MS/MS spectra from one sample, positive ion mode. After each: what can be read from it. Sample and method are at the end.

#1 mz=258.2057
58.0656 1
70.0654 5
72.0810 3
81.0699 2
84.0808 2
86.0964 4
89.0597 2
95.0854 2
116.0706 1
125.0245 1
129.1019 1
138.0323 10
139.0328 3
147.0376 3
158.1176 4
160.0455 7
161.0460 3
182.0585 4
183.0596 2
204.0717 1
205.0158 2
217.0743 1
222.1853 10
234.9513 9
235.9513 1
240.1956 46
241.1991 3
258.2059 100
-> Likely formula C14H27NO3 ([M+H]+, ion C14H28NO3+). Observed at 2.7 min.
Peak assignments: 258.2059 = C14H28NO3+ precursor; 240.1956 = C14H26NO2+ (loss of H2O); 222.1853 = C14H24NO+ (loss of 2 H2O); 158.1176 = C8H16NO2+; 95.0854 = C7H11+; 86.0964 = C5H12N+; 84.0808 = C5H10N+; 81.0699 = C6H9+; 72.0810 = C4H10N+; 70.0654 = C4H8N+

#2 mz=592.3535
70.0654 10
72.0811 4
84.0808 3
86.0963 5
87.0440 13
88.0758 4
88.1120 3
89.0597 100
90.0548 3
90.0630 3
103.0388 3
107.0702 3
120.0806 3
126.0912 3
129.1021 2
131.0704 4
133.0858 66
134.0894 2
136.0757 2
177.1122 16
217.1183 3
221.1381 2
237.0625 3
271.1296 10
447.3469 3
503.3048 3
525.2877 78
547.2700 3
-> Likely formula C25H50O14 ([M+NH4]+, ion C25H54NO14+). Likely class: Carboxylic acids and derivatives. Observed at 2.9 min.
Peak assignments: 525.2877 = C24H45O12+ (loss of CH9NO2); 177.1122 = C8H17O4+; 89.0597 = C4H9O2+; 87.0440 = C4H7O2+
Chance of each structure for C25H50O14 [M+NH4]+: O=C(O)CCOCCOCCOCCOCCOCCOCCOCCOCCOCCOCCOCCO: 0.13; O=COCCOCCOCCOCCOCCOCCOCCOCCOCCOCCOCCOCCO (in silico): 0.12; COC(=O)COCCOCCOCCOCCOCCOCCOCCOCCOCCOCCOCCO: 0.09; not listed: 0.66

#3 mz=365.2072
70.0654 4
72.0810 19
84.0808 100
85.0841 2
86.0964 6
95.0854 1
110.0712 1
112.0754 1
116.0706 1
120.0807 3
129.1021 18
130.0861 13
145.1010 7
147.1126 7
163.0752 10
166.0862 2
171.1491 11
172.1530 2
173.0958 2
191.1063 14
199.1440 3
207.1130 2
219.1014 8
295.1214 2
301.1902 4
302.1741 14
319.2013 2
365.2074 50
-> Tentative composition C19H29N2O5+. Observed at 2.9 min.
Peak assignments: 365.2074 = C19H29N2O5+ precursor; 302.1741 = C18H24NO3+ (loss of CH5NO2); 219.1014 = C13H15O3+; 191.1063 = C12H15O2+; 171.1491 = C9H19N2O+; 163.0752 = C10H11O2+; 147.1126 = C6H15N2O2+; 145.1010 = C11H13+; 130.0861 = C6H12NO2+; 129.1021 = C6H13N2O+; 86.0964 = C5H12N+; 84.0808 = C5H10N+; 72.0810 = C4H10N+

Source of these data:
Species: Homo sapiens
Mass spectrometer: Q Exactive
Study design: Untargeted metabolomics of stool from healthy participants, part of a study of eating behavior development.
Method: C18 RP-UHPLC, Q Exactive, positive mode
Clinical group: healthy
Extract: ethanol-water (9:1)
Material: stool
Project: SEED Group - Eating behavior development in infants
Keywords: Metabolomics
MassIVE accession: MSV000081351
